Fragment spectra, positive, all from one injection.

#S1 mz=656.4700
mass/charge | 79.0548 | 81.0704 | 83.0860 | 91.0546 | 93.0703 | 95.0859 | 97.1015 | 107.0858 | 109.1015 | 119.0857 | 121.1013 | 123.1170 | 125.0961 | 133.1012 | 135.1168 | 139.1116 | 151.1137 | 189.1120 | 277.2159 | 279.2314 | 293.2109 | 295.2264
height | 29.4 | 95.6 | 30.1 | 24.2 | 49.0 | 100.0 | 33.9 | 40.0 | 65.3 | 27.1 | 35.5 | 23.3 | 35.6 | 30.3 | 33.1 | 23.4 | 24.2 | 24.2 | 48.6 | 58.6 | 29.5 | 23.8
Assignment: Fragments: 95.0859 C7H11+, 81.0704 C6H9+. Tentative composition C36H66NO9+. (p = 0.56). Retention time: 5.6 min.

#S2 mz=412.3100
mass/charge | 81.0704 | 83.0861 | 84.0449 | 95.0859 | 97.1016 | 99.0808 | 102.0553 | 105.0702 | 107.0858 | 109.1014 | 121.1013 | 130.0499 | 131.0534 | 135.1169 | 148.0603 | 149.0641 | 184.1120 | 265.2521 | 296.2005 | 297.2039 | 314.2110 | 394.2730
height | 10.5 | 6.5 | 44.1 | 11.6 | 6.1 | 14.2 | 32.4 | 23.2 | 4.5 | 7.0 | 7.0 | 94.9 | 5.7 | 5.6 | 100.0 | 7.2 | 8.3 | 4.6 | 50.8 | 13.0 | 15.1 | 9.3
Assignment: Low-mass fragments fit 130.0499 C5H8NO3+, 105.0702 C8H9+, 102.0553 C4H8NO2+, 99.0808 C6H11O+, 84.0449 C4H6NO+. Possible markers: 84.0449 (glutamate or glutamine fragment). Retention time: 5.6 min.

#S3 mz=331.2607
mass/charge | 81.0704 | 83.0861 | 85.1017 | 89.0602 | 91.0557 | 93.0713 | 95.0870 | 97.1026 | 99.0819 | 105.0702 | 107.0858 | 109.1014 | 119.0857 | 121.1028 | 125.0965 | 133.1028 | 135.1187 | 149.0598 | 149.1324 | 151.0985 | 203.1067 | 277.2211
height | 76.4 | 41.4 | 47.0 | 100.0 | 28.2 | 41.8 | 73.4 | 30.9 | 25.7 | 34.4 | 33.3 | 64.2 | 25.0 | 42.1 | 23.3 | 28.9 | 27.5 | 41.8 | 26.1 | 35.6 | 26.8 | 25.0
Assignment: Low-mass fragments fit 109.1014 C8H13+, 89.0602 C4H9O2+, 85.1017 C6H13+, 83.0861 C6H11+, 81.0704 C6H9+. Possible markers: 89.0602 (polyethylene glycol unit). Retention time: 5.6 min.

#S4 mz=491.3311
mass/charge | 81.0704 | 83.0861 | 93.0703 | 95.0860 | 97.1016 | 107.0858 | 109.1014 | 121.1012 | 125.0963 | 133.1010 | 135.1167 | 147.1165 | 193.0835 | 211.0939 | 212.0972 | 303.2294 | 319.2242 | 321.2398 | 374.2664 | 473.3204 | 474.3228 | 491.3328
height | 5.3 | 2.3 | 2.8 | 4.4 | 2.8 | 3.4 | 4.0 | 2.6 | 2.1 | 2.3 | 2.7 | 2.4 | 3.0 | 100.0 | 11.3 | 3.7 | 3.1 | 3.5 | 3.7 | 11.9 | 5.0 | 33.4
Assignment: Losses from the precursor: H2O to 473.3204. Low-mass fragments fit 81.0704 C6H9+. Retention time: 5.6 min.

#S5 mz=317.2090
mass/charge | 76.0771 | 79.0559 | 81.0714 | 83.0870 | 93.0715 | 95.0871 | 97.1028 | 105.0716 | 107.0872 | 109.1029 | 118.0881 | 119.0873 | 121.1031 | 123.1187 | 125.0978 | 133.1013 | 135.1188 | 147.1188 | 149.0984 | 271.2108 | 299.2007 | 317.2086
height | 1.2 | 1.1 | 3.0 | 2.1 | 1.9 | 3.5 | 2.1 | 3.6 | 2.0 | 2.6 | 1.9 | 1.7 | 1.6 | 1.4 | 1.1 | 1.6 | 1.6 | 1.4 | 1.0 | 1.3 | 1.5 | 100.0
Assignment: The ion is C18H30NaO3+. Another ion of the same compound would help confirm this. Retention time: 5.6 min.

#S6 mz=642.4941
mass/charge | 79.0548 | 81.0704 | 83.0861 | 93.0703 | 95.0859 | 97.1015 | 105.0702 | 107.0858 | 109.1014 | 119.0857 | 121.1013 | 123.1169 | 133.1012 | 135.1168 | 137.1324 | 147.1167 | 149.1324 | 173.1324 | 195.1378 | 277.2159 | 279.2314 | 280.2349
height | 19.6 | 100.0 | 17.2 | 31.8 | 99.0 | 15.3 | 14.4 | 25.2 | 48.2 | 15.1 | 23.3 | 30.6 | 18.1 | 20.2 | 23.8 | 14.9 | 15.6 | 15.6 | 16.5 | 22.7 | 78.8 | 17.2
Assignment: Fragments: 279.2314 C18H31O2+, 95.0859 C7H11+, 81.0704 C6H9+. C36H68NO8+; most likely C36H64O8 as [M+NH4]+. No structure assigned. (p = 0.78). Retention time: 5.6 min.

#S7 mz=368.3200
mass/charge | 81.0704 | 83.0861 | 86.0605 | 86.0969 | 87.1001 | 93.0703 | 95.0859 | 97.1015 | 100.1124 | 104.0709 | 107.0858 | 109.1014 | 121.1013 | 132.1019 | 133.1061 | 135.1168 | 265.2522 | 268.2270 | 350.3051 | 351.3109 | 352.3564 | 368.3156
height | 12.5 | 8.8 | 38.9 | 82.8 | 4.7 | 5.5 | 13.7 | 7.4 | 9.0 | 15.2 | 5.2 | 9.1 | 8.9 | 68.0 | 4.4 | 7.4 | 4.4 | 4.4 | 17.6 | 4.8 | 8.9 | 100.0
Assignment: Low-mass fragments fit 132.1019 C6H14NO2+, 104.0709 C4H10NO2+, 95.0859 C7H11+, 86.0969 C5H12N+, 86.0605 C4H8NO+. Possible markers: 86.0969 (leucine or isoleucine immonium). Retention time: 5.6 min.

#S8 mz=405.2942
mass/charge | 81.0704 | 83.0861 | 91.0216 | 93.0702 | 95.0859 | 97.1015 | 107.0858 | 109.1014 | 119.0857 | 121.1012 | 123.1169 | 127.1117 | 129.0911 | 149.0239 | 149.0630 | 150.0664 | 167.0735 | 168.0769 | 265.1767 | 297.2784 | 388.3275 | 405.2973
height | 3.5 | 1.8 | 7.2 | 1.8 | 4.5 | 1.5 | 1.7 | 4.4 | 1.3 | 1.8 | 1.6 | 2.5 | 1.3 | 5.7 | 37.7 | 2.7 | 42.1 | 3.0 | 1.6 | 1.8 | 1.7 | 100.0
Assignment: Low-mass fragments fit 127.1117 C8H15O+, 109.1014 C8H13+, 95.0859 C7H11+, 81.0704 C6H9+. Retention time: 5.6 min.

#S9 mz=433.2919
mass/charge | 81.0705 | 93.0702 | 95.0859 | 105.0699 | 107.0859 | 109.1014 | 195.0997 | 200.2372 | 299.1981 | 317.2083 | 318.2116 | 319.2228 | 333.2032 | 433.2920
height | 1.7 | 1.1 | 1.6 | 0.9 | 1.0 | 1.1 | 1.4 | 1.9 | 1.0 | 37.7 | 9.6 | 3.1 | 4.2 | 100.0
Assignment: Fragments: 333.2032 C18H30NaO4+, 317.2083 C18H30NaO3+, 81.0705 C6H9+. C24H42NaO5+; most likely C24H42O5 as [M+Na]+. No structure assigned. (p = 0.88). Retention time: 5.6 min.

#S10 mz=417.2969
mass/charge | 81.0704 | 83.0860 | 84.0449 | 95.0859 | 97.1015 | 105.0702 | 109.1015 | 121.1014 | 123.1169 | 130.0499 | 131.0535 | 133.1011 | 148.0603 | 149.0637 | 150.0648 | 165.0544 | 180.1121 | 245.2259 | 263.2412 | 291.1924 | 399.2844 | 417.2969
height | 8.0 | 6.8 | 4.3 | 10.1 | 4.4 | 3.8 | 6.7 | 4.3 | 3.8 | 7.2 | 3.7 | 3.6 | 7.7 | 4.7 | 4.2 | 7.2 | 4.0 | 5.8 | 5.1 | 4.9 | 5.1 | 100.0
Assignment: Low-mass fragments fit 130.0499 C5H8NO3+, 109.1015 C8H13+, 95.0859 C7H11+, 83.0860 C6H11+, 81.0704 C6H9+. Ranked ion formulas (unconfirmed): C21H41N2O6+, score 0.15. Retention time: 5.6 min.

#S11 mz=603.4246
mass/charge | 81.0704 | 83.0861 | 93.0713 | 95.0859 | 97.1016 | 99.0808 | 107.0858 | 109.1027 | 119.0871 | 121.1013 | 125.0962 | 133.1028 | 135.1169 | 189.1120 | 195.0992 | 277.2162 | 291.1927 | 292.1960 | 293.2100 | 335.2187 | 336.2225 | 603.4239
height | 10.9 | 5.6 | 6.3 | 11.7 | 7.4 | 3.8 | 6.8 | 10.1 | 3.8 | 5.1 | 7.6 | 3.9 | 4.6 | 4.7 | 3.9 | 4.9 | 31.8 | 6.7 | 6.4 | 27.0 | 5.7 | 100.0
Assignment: Low-mass fragments fit 107.0858 C8H11+, 97.1016 C7H13+, 95.0859 C7H11+, 83.0861 C6H11+, 81.0704 C6H9+. Retention time: 5.6 min.

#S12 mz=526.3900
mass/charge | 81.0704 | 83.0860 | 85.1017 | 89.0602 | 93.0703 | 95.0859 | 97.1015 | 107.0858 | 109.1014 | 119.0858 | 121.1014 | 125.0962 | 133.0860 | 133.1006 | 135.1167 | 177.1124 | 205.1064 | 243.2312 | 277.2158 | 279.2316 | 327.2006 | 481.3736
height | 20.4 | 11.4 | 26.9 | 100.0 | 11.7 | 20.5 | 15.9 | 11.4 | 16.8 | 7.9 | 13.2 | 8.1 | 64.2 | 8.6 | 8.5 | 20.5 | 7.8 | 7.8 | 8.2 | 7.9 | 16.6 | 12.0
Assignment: Low-mass fragments fit 109.1014 C8H13+, 95.0859 C7H11+, 89.0602 C4H9O2+, 85.1017 C6H13+, 81.0704 C6H9+. Possible markers: 89.0602 (polyethylene glycol unit). Retention time: 5.5 min.

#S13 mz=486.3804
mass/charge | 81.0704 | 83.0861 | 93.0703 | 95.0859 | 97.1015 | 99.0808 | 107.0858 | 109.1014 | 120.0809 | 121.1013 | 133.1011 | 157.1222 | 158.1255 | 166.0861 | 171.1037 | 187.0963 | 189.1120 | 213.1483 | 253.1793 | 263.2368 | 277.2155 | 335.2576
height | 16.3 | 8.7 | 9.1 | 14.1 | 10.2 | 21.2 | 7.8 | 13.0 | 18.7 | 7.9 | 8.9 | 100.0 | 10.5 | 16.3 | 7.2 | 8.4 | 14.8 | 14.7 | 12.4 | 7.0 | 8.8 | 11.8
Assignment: Low-mass fragments fit 120.0809 C8H10N+, 109.1014 C8H13+, 99.0808 C6H11O+, 95.0859 C7H11+, 81.0704 C6H9+. Possible markers: 120.0809 (phenylalanine immonium). Ranked ion formulas (unconfirmed): C27H52NO6+, score 0.35. Retention time: 5.7 min.

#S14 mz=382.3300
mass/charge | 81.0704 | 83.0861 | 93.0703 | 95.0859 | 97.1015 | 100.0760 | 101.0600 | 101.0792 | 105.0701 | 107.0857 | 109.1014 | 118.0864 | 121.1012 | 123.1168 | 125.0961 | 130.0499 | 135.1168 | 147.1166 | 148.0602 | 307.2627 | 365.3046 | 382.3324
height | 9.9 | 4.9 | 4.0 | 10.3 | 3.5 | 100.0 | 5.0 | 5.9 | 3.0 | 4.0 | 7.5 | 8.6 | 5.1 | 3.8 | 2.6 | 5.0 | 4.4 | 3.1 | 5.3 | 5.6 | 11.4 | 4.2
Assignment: Losses from the precursor: NH3 to 365.3046. Tentative composition C23H44NO3+. Likely class: Carboxylic acids and derivatives. A better scan would help confirm this. (p = 0.90). Retention time: 5.6 min.

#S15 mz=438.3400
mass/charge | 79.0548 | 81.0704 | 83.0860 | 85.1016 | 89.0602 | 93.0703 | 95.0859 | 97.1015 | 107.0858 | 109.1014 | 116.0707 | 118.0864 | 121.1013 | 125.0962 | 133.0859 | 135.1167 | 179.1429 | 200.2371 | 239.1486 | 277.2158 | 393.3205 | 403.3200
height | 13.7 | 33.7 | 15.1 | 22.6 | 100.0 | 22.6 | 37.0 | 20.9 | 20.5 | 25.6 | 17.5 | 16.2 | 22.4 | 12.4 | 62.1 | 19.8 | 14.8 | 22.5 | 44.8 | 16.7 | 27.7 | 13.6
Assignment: Losses from the precursor: CH3NO to 393.3205. Low-mass fragments fit 109.1014 C8H13+, 95.0859 C7H11+, 89.0602 C4H9O2+, 85.1016 C6H13+, 81.0704 C6H9+. Possible markers: 89.0602 (polyethylene glycol unit). Retention time: 5.6 min.

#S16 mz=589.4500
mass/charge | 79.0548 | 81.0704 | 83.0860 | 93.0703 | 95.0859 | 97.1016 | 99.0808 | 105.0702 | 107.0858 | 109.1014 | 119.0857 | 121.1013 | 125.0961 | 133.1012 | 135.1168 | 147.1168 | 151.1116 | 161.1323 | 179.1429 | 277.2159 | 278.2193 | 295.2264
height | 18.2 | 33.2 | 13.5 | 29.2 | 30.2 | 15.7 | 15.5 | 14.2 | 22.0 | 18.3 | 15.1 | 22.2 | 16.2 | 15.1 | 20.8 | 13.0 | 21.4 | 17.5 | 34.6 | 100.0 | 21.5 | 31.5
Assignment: Low-mass fragments fit 135.1168 C10H15+, 107.0858 C8H11+, 95.0859 C7H11+, 93.0703 C7H9+, 81.0704 C6H9+. Ranked ion formulas (unconfirmed): C33H65O6S+, score 0.09. Retention time: 5.6 min.

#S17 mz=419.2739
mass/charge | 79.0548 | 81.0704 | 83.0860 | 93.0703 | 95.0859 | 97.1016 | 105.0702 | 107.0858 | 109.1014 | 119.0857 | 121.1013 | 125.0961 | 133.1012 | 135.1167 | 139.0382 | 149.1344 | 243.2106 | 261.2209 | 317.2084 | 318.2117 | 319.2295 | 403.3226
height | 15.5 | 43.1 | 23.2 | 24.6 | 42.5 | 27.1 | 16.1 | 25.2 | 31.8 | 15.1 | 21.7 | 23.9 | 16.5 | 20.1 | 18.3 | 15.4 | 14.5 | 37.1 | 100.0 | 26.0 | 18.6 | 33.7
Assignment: Low-mass fragments fit 109.1014 C8H13+, 107.0858 C8H11+, 97.1016 C7H13+, 95.0859 C7H11+, 81.0704 C6H9+. Retention time: 5.5 min.

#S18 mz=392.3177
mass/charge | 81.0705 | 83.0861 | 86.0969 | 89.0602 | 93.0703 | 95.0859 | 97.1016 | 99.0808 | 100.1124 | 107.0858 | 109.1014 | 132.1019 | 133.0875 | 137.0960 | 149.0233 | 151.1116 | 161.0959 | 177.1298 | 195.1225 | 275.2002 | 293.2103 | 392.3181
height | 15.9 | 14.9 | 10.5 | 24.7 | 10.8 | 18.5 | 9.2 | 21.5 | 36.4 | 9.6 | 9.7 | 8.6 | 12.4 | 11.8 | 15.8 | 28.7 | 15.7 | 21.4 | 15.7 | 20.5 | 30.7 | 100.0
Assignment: Low-mass fragments fit 100.1124 C6H14N+, 99.0808 C6H11O+, 95.0859 C7H11+, 89.0602 C4H9O2+, 81.0705 C6H9+. Possible markers: 89.0602 (polyethylene glycol unit). Retention time: 5.6 min.

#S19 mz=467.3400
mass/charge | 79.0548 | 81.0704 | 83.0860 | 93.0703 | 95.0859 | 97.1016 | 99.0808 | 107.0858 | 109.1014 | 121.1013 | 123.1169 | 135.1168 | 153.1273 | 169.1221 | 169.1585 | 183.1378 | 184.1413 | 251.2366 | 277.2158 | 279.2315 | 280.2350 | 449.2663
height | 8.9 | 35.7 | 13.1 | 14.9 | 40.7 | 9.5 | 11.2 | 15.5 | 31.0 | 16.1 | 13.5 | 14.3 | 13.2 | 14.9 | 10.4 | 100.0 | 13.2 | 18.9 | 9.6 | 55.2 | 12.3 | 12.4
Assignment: Low-mass fragments fit 109.1014 C8H13+, 107.0858 C8H11+, 95.0859 C7H11+, 93.0703 C7H9+, 81.0704 C6H9+. Retention time: 5.6 min.

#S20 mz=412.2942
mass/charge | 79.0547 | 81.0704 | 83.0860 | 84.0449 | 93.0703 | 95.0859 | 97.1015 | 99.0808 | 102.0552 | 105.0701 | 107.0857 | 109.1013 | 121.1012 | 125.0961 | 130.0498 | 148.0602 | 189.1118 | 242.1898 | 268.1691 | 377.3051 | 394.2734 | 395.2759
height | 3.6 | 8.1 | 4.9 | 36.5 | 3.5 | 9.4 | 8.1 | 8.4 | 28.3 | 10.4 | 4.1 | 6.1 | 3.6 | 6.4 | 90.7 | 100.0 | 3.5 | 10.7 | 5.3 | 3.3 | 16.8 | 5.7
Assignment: Low-mass fragments fit 130.0498 C5H8NO3+, 105.0701 C8H9+, 102.0552 C4H8NO2+, 95.0859 C7H11+, 84.0449 C4H6NO+. Possible markers: 84.0449 (glutamate or glutamine fragment). Retention time: 5.6 min.

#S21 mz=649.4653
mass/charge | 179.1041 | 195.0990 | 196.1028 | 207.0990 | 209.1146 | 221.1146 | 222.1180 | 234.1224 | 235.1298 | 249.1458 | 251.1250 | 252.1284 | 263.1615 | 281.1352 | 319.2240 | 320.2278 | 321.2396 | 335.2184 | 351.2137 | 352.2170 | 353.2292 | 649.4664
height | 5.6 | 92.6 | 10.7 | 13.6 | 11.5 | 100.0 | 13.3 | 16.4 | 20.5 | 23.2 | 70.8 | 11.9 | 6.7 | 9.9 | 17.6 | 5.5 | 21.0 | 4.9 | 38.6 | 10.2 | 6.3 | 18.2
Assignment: Tentative composition C36H66NaO8+. Another ion of the same compound would help confirm this. (p = 0.85). Retention time: 5.6 min.

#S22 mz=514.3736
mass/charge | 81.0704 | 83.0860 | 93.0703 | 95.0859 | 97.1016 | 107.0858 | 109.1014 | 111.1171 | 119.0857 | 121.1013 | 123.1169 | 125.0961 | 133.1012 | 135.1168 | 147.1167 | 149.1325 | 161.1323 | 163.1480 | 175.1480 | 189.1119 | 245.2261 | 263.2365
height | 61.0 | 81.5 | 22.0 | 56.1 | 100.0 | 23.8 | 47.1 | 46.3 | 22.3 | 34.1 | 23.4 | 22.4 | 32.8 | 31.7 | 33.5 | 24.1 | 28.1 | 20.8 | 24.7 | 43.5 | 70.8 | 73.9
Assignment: Tentative composition C28H52NO7+. (p = 0.70). Retention time: 5.5 min.

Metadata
Source given for the study: Homo sapiens
Instrument: Q Exactive
Preparation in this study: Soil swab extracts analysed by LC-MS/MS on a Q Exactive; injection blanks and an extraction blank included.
Study design: Soil collected beneath the left hip of two human corpses in a forensic decomposition study was sampled at multiple time points after placement. The design follows soil metabolite changes over days of decomposition, including before and after rupture.
This injection: health: post rupture; setting: pine forest; time: 14 days since placement; material: soil beneath corpse left hip; treatment: corpse decomposition
Dataset: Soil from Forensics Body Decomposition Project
Keywords: Corpse, Swab, Decomposition
